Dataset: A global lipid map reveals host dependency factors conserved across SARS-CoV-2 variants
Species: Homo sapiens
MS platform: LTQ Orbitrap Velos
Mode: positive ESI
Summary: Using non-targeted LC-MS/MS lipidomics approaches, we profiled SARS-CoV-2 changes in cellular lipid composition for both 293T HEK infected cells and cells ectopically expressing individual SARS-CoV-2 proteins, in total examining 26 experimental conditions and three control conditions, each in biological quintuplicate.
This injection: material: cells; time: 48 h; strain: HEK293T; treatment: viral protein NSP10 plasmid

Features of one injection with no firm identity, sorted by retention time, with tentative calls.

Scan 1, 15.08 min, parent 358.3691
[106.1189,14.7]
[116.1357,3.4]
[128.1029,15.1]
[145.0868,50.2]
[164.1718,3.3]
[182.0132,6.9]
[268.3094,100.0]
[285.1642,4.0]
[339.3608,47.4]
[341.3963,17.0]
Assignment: Tentative composition C22H48NO2+. Much of the strong signal is not assigned to this ion.

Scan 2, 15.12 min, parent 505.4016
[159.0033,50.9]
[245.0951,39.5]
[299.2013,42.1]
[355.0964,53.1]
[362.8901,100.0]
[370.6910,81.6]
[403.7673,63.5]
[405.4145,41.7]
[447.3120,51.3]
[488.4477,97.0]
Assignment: Tentative composition C30H53N2O4+. A better scan would help confirm this. Much of the strong signal is not assigned to this ion.

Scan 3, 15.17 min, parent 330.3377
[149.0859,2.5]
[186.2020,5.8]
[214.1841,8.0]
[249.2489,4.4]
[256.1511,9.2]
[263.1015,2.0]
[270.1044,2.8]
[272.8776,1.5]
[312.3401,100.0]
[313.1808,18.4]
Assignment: Tentative composition C20H44NO2+. Much of the strong signal is not assigned to this ion.

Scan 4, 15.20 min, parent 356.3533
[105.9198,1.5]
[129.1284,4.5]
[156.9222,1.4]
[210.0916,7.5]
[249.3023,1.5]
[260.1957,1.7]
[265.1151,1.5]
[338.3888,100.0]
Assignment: Composition C22H46NO2+; not identified further. Much of the strong signal is not assigned to this ion.

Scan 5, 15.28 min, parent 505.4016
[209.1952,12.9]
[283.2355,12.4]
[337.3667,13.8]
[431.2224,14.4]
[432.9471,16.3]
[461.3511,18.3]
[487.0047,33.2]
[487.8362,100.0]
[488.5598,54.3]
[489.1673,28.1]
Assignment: Tentative composition C30H53N2O4+. A better scan would help confirm this. Much of the strong signal is not assigned to this ion.

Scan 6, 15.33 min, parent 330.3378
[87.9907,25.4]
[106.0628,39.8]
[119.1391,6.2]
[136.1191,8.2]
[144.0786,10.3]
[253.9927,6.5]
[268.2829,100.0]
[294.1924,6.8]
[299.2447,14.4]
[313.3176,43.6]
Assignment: Tentative composition C20H44NO2+. Much of the strong signal is not assigned to this ion.

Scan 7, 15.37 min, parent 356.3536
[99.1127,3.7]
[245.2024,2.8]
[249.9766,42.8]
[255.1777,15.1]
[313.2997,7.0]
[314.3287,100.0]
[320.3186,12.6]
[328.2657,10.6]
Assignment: Composition C22H46NO2+; not identified further. Much of the strong signal is not assigned to this ion.

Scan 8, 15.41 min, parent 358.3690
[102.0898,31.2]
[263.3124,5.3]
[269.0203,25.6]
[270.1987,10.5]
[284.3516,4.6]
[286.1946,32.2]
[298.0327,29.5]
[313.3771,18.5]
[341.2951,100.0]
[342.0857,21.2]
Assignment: Tentative composition C22H48NO2+.

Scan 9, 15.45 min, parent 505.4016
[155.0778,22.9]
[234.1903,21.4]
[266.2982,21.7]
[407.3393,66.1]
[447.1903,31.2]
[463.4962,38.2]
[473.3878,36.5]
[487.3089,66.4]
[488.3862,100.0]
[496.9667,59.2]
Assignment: Tentative composition C30H53N2O4+. A better scan would help confirm this. Much of the strong signal is not assigned to this ion.

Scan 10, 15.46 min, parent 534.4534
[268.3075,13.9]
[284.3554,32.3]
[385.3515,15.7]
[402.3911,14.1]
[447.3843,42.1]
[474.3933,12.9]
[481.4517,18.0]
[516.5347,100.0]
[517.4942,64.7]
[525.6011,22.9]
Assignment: Tentative composition C33H60NO4+. Much of the strong signal is not assigned to this ion.

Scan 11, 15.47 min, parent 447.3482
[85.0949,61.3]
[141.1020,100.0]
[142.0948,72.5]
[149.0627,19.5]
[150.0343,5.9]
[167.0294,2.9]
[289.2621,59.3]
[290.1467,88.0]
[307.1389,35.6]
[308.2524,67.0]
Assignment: Tentative composition C28H47O4+. A better scan would help confirm this. Much of the strong signal is not assigned to this ion.

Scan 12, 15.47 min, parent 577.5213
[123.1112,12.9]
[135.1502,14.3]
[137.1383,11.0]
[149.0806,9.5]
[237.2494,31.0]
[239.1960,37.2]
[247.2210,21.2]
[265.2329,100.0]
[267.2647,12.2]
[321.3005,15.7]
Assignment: Composition C37H69O4+; not identified further. A better scan would help confirm this. Much of the strong signal is not assigned to this ion.

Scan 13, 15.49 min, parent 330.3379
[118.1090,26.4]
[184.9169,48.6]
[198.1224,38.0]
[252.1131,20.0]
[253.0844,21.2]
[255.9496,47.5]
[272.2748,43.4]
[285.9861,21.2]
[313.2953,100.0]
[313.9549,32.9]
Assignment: Tentative composition C20H44NO2+. Much of the strong signal is not assigned to this ion.

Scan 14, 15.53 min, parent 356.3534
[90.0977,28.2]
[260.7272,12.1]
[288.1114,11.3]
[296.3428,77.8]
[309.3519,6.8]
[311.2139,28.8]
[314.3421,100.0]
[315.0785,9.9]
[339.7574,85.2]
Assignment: Composition C22H46NO2+; not identified further.

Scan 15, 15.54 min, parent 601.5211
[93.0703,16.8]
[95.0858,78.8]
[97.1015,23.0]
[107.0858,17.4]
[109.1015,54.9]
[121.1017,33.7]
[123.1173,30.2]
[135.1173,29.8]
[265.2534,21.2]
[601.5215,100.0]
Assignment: Ion C39H69O4+, likely [M+H-H2O]+ of C39H70O5; structure open.
Peaks:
- m/z 93.0703 C7H9+
- m/z 95.0858 C7H11+
- m/z 97.1015 C7H13+
- m/z 107.0858 C8H11+
- m/z 109.1015 C8H13+
- m/z 121.1017 C9H13+
- m/z 123.1173 C9H15+
- m/z 135.1173 C10H15+
- m/z 265.2534 C18H33O+
- m/z 601.5215 C39H69O4+ precursor

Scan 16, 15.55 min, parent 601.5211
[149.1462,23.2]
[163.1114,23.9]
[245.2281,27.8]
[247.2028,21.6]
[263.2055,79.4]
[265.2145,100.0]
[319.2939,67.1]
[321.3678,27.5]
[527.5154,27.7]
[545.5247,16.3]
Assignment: Tentative composition C39H69O4+. Much of the strong signal is not assigned to this ion.

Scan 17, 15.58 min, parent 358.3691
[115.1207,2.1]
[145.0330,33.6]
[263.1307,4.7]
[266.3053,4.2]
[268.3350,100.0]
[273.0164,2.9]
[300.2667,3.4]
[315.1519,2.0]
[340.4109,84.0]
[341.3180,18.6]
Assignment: Tentative composition C22H48NO2+.

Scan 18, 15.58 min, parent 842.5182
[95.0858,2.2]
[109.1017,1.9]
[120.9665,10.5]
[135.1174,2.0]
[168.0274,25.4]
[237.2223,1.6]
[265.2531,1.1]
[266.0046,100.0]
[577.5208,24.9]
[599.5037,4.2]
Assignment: Tentative composition C42H78NNaO12P+.
Peaks:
- m/z 168.0274 C5H7NNaO4+
- m/z 266.0046 C5H10NNaO8P+

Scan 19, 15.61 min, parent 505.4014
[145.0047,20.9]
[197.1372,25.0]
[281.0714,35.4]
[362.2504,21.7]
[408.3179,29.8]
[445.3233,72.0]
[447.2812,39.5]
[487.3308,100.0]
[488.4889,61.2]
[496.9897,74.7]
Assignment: Tentative composition C30H53N2O4+. A better scan would help confirm this. Much of the strong signal is not assigned to this ion.

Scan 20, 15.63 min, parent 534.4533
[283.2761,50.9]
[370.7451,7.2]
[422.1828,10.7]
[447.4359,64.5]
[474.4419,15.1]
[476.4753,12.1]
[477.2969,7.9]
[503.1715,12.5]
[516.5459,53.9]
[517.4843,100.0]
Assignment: Tentative composition C33H60NO4+. A better scan would help confirm this. Much of the strong signal is not assigned to this ion.

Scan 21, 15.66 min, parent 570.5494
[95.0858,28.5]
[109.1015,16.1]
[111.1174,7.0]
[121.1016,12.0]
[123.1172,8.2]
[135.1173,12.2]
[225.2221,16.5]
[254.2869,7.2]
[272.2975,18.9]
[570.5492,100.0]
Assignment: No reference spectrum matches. Formula: undetermined. Low-mass fragments fit 135.1173 C10H15+, 123.1172 C9H15+, 121.1016 C9H13+, 111.1174 C8H15+, 109.1015 C8H13+, 95.0858 C7H11+.

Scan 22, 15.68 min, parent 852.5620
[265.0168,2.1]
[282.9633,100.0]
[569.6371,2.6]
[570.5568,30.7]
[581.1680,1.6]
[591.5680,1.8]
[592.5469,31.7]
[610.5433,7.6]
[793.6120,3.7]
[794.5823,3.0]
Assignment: Tentative composition C43H83NO13P+. A better scan would help confirm this.

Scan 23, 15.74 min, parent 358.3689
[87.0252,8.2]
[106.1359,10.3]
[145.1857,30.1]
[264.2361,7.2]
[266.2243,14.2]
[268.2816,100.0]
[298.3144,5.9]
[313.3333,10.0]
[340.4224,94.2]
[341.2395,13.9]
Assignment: Tentative composition C22H48NO2+.

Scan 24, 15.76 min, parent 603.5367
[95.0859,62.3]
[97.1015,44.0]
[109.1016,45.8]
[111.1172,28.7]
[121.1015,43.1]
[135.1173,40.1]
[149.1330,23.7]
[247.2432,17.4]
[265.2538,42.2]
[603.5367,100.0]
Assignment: Ion C39H71O4+, likely [M+H-H2O]+ of C39H72O5; structure open. Class: Glycerolipids.
Peaks:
- m/z 95.0859 C7H11+
- m/z 97.1015 C7H13+
- m/z 109.1016 C8H13+
- m/z 111.1172 C8H15+
- m/z 121.1015 C9H13+
- m/z 135.1173 C10H15+
- m/z 149.1330 C11H17+
- m/z 247.2432 C18H31+
- m/z 265.2538 C18H33O+
- m/z 603.5367 C39H71O4+ precursor

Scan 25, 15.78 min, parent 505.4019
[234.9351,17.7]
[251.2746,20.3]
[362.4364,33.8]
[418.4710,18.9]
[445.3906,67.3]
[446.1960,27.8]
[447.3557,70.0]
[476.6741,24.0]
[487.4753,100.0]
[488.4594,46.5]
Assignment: Tentative composition C30H53N2O4+. A better scan would help confirm this. Much of the strong signal is not assigned to this ion.

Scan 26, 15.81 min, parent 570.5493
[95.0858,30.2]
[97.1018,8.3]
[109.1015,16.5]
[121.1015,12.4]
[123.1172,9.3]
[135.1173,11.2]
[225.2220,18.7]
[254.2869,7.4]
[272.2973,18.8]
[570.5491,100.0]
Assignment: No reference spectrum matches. Formula: undetermined. Low-mass fragments fit 135.1173 C10H15+, 123.1172 C9H15+, 121.1015 C9H13+, 109.1015 C8H13+, 97.1018 C7H13+, 95.0858 C7H11+.

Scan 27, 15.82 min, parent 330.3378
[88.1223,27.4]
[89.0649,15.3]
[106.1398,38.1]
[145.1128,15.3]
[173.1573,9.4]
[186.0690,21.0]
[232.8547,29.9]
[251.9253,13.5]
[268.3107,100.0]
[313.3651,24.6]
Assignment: Tentative composition C20H44NO2+. Much of the strong signal is not assigned to this ion.

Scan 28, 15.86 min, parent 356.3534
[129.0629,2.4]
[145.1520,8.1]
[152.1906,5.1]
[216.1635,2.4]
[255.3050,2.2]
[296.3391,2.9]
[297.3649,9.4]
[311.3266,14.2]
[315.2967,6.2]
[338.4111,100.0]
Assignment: Composition C22H46NO2+; not identified further. Much of the strong signal is not assigned to this ion.

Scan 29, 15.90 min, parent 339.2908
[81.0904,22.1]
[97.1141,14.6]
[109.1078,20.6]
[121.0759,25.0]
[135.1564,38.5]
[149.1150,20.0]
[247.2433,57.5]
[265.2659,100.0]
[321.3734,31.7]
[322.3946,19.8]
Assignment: Tentative composition C21H39O3+. A better scan would help confirm this. Much of the strong signal is not assigned to this ion.

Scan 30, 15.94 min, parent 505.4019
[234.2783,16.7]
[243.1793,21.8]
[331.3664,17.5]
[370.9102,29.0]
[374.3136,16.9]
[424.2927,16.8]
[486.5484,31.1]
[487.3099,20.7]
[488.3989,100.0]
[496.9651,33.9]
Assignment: Tentative composition C30H53N2O4+. Much of the strong signal is not assigned to this ion.

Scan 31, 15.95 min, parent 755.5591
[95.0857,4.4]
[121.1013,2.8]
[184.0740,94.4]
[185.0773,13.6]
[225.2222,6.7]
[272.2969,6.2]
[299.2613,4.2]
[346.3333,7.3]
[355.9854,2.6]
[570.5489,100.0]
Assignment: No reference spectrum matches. Formula candidates: C45H75N2O7+ 0.21.

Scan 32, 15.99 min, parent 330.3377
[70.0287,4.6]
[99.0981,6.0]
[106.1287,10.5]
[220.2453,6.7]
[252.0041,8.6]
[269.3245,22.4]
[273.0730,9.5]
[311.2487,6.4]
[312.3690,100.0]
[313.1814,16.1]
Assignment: Tentative composition C20H44NO2+. A better scan would help confirm this. Much of the strong signal is not assigned to this ion.

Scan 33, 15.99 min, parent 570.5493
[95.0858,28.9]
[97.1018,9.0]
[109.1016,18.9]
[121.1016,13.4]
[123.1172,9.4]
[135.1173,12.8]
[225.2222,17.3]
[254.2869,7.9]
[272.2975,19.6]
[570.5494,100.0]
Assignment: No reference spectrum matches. Formula: undetermined. Low-mass fragments fit 135.1173 C10H15+, 123.1172 C9H15+, 121.1016 C9H13+, 109.1016 C8H13+, 97.1018 C7H13+, 95.0858 C7H11+.

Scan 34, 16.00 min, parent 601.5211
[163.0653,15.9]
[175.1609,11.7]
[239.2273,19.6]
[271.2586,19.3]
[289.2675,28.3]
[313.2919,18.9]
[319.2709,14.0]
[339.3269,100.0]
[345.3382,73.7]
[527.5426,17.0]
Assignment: Tentative composition C39H69O4+.
Peaks:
- m/z 339.3269 C22H43O2+
- m/z 345.3382 C21H45O3+
